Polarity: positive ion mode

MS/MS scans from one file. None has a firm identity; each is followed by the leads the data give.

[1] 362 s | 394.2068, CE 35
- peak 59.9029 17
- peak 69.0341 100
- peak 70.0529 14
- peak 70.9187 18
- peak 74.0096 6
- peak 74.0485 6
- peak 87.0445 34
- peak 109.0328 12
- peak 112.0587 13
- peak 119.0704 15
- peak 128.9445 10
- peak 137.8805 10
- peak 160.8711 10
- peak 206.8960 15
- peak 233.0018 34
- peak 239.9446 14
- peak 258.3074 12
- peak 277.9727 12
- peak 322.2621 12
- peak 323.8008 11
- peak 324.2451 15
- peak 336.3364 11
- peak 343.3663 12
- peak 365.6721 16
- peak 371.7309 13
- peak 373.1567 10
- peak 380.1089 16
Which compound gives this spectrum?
The ion is C17H32NO9+. This ion alone may not settle the call. Much of the strong signal is not assigned to this ion.

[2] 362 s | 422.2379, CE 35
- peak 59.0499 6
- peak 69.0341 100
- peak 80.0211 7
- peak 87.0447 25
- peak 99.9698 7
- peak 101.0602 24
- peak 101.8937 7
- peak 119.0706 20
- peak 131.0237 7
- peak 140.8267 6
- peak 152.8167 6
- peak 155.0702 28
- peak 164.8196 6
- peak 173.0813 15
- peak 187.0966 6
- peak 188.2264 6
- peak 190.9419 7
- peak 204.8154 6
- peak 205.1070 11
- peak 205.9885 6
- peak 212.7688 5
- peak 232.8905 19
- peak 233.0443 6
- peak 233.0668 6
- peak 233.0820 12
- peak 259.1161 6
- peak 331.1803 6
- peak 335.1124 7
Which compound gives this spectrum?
Tentative composition C19H36NO9+. Confidence 0.51.
Peak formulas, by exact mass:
m/z 59.0499 C3H7O+
m/z 69.0341 C4H5O+
m/z 87.0447 C4H7O2+
m/z 101.0602 C5H9O2+
m/z 119.0706 C5H11O3+
m/z 155.0702 C8H11O3+
m/z 173.0813 C8H13O4+
m/z 187.0966 C9H15O4+
m/z 205.1070 C9H17O5+
m/z 233.0668 C9H13O7+

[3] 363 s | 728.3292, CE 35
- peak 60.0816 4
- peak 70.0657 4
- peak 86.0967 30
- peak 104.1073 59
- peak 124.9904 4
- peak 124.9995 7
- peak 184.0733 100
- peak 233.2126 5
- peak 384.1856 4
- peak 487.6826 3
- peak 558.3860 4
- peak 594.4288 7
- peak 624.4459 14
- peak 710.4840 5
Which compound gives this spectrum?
Small ions: 104.1073 C5H14NO+, 86.0967 C5H12N+. Possible markers: 104.1073 (choline).

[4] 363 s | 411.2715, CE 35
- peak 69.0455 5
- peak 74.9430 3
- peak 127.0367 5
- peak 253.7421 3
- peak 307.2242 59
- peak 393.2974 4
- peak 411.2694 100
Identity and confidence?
Ranked ion formulas (unconfirmed): C21H40NaO6+ (56% of fragment height).

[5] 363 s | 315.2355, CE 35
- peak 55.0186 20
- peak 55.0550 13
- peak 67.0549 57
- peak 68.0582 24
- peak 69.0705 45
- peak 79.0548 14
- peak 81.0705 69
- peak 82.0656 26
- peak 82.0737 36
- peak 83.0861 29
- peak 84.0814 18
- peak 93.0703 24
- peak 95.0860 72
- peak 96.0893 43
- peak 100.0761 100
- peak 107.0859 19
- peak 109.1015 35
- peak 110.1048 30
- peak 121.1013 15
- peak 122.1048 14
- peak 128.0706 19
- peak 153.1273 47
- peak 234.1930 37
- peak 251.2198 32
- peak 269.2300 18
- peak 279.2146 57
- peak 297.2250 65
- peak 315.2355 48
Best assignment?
The ion is C17H32NO4+. The selected precursor is its M+1 isotope peak. Confidence 0.96.

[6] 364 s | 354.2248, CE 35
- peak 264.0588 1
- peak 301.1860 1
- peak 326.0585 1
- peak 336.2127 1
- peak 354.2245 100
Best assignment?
The ion is C17H33NNaO5+. This ion alone may not settle the call.

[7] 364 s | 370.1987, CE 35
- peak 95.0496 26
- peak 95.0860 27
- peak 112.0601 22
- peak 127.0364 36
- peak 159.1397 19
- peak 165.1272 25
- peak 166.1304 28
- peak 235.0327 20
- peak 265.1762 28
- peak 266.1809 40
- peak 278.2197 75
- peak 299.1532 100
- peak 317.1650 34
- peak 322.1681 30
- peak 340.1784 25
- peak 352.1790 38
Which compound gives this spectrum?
The ion is C17H33KNO5+. This ion alone may not settle the call.

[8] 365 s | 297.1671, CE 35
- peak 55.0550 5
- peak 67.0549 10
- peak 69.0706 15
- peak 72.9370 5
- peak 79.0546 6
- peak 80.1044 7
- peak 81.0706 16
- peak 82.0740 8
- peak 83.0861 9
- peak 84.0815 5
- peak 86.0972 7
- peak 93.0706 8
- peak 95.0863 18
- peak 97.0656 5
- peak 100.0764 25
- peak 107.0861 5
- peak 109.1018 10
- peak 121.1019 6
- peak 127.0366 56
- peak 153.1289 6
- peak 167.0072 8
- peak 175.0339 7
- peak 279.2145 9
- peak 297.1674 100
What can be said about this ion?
Small ions: 109.1018 C8H13+, 107.0861 C8H11+, 79.0546 C6H7+.

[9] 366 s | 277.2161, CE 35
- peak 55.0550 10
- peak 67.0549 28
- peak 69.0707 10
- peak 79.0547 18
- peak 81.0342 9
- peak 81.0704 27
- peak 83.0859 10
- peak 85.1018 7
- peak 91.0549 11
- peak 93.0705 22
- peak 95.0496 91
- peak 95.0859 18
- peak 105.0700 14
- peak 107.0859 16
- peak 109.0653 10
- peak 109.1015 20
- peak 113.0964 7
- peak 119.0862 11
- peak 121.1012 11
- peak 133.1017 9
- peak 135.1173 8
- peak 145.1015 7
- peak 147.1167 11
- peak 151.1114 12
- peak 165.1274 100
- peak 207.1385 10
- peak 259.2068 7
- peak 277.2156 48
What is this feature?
A weak lead: FA 18:3;O, C18H30O3, [M+H-H2O]+. Confidence 0.53.
Peak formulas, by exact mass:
m/z 55.0550 C4H7+
m/z 67.0549 C5H7+
m/z 69.0707 C5H9+
m/z 79.0547 C6H7+
m/z 81.0342 C5H5O+
m/z 81.0704 C6H9+
m/z 83.0859 C6H11+
m/z 85.1018 C6H13+
m/z 91.0549 C7H7+
m/z 93.0705 C7H9+
m/z 95.0496 C6H7O+
m/z 95.0859 C7H11+
m/z 105.0700 C8H9+
m/z 107.0859 C8H11+
m/z 109.0653 C7H9O+
m/z 109.1015 C8H13+
m/z 113.0964 C7H13O+
m/z 119.0862 C9H11+
m/z 121.1012 C9H13+
m/z 133.1017 C10H13+
m/z 135.1173 C10H15+
m/z 145.1015 C11H13+
m/z 147.1167 C11H15+
m/z 151.1114 C10H15O+
m/z 165.1274 C11H17O+
m/z 207.1385 C13H19O2+ (loss of C5H10)
m/z 259.2068 C18H27O+ (loss of H2O)
m/z 277.2156 C18H29O2+ (precursor)

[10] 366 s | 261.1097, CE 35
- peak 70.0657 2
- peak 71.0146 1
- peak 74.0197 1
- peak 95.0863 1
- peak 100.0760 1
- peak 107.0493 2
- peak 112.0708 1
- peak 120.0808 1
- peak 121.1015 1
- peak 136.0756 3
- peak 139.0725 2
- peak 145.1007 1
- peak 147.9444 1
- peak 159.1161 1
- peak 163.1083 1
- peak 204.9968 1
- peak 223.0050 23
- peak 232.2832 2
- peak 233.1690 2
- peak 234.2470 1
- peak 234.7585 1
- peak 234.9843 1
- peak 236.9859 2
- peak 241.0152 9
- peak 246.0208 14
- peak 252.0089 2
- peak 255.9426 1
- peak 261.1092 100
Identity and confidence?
Tentative composition C13H18NaO4+. The call may need more than this one scan.

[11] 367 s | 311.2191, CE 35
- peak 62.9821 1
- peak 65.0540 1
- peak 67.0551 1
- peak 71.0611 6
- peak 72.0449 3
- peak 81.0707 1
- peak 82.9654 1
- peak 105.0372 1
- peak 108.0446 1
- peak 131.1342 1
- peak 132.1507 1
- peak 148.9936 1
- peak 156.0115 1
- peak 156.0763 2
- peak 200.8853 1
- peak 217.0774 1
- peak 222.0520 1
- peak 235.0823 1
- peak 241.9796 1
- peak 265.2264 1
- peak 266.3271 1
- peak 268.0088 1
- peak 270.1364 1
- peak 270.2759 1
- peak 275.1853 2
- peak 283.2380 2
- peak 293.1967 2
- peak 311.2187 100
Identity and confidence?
Small ions: 108.0446 C6H6NO+, 72.0449 C3H6NO+.

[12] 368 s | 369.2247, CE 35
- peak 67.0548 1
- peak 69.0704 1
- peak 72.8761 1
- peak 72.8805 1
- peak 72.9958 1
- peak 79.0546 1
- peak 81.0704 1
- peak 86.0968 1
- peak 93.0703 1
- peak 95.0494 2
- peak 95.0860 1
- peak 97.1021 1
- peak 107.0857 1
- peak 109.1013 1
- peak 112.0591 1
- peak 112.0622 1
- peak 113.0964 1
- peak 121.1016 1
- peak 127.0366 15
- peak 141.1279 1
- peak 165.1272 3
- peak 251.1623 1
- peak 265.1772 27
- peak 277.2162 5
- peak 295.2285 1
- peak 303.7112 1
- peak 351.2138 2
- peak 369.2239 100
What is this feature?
Small ions: 165.1272 C11H17O+, 95.0494 C6H7O+. Ranked ion formulas (unconfirmed): C18H34NaO6+ (90% of fragment height).

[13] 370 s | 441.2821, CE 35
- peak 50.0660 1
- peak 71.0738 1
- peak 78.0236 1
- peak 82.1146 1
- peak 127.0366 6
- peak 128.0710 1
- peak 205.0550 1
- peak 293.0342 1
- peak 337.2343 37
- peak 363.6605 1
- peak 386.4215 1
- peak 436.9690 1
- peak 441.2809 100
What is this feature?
Unassigned.

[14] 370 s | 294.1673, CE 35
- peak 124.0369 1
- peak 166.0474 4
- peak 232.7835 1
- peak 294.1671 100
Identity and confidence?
Likely formula C14H25NO4 ([M+Na]+, ion C14H25NNaO4+). Class: Carboxylic acids and derivatives. Confidence 0.77.
Peak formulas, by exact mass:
m/z 124.0369 C4H7NNaO2+
m/z 166.0474 C6H9NNaO3+
m/z 294.1671 C14H25NNaO4+ (precursor)

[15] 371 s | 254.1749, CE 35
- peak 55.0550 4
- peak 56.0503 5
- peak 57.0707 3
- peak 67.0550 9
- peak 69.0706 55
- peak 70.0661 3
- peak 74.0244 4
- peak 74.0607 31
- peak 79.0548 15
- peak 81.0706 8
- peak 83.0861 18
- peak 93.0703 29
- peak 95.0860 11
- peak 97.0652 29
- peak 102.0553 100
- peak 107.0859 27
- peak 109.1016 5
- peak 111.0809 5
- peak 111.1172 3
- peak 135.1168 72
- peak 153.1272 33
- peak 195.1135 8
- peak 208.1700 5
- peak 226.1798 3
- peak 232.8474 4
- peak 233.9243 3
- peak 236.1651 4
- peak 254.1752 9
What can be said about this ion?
A weak lead: FA 10:1 amide of homoserine lactone, C14H23NO3, [M+H]+. Confidence 0.63.
Peak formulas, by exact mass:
m/z 55.0550 C4H7+
m/z 56.0503 C3H6N+
m/z 67.0550 C5H7+
m/z 69.0706 C5H9+
m/z 74.0607 C3H8NO+
m/z 79.0548 C6H7+
m/z 81.0706 C6H9+
m/z 83.0861 C6H11+
m/z 93.0703 C7H9+
m/z 95.0860 C7H11+
m/z 97.0652 C6H9O+
m/z 102.0553 C4H8NO2+
m/z 107.0859 C8H11+
m/z 109.1016 C8H13+
m/z 111.0809 C7H11O+
m/z 135.1168 C10H15+
m/z 153.1272 C10H17O+
m/z 208.1700 C13H22NO+ (loss of CH2O2)
m/z 236.1651 C14H22NO2+ (loss of H2O)
m/z 254.1752 C14H24NO3+ (precursor)

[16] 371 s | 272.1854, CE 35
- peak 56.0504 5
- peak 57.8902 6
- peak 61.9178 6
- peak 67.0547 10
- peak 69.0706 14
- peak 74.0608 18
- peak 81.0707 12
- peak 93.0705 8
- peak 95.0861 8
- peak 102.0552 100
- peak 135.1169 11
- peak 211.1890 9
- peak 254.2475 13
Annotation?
[M+H]+ of C14H25NO4; probably 3-hydroxy-C10-homoserine lactone, CCCCCCCC(O)CC(=O)NC1CCOC1=O or a near isomer. Class: Carboxylic acids and derivatives. Confidence 0.78.
Peak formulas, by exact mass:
m/z 56.0504 C3H6N+
m/z 67.0547 C5H7+
m/z 69.0706 C5H9+
m/z 74.0608 C3H8NO+
m/z 81.0707 C6H9+
m/z 93.0705 C7H9+
m/z 95.0861 C7H11+
m/z 102.0552 C4H8NO2+
m/z 135.1169 C10H15+
Possible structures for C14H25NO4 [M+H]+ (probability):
3-hydroxy-C10-homoserine lactone, CCCCCCCC(O)CC(=O)NC1CCOC1=O, p=36%
CCCCCCC(O)CCC(=O)NC1CCOC1=O (in silico), p=4%
CCCCCCCCC(O)C(=O)NC1CCOC1=O (in silico), p=3%
none of these, p=57%

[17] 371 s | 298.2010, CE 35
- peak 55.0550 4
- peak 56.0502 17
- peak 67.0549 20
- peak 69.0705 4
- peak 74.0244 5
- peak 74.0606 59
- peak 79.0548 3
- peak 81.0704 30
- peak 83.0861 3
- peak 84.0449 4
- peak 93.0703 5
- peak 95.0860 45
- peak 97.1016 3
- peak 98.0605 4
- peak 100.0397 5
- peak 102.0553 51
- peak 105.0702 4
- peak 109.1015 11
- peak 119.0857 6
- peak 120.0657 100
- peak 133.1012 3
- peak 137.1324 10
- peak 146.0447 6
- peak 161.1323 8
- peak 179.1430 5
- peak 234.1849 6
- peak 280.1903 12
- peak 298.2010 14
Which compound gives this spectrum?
Likely formula C16H27NO4 ([M+H]+, ion C16H28NO4+). Confidence 0.81.
Peak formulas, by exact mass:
m/z 56.0502 C3H6N+
m/z 67.0549 C5H7+
m/z 69.0705 C5H9+
m/z 74.0244 C2H4NO2+
m/z 74.0606 C3H8NO+
m/z 81.0704 C6H9+
m/z 93.0703 C7H9+
m/z 95.0860 C7H11+
m/z 100.0397 C4H6NO2+
m/z 102.0553 C4H8NO2+
m/z 105.0702 C8H9+
m/z 109.1015 C8H13+
m/z 119.0857 C9H11+
m/z 120.0657 C4H10NO3+
m/z 137.1324 C10H17+
m/z 146.0447 C5H8NO4+
m/z 161.1323 C12H17+
m/z 179.1430 C12H19O+
m/z 234.1849 C15H24NO+ (loss of CH2O2 + H2O)
m/z 280.1903 C16H26NO3+ (loss of H2O)
m/z 298.2010 C16H28NO4+ (precursor)

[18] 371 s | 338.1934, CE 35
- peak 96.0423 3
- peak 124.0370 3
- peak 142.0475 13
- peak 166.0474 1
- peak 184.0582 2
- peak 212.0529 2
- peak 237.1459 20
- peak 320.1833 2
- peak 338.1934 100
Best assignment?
Tentative composition C16H29NNaO5+. Confidence 0.81.
Peak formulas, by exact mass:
m/z 96.0423 C3H7NNaO+
m/z 124.0370 C4H7NNaO2+
m/z 142.0475 C4H9NNaO3+
m/z 184.0582 C6H11NNaO4+
m/z 212.0529 C7H11NNaO5+
m/z 237.1459 C12H22NaO3+
m/z 320.1833 C16H27NNaO4+ (loss of H2O)
m/z 338.1934 C16H29NNaO5+ (precursor)

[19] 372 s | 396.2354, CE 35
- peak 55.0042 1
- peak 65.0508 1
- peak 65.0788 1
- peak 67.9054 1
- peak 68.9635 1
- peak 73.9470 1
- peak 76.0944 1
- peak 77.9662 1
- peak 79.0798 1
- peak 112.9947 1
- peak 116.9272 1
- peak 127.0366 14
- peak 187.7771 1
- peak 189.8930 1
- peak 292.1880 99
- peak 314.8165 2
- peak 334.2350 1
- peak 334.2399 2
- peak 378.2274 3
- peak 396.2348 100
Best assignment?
Tentative composition C19H35NNaO6+. Confidence 0.61.
Peak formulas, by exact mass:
m/z 127.0366 C4H8NaO3+
m/z 292.1880 C15H27NNaO3+
m/z 396.2348 C19H35NNaO6+ (precursor)
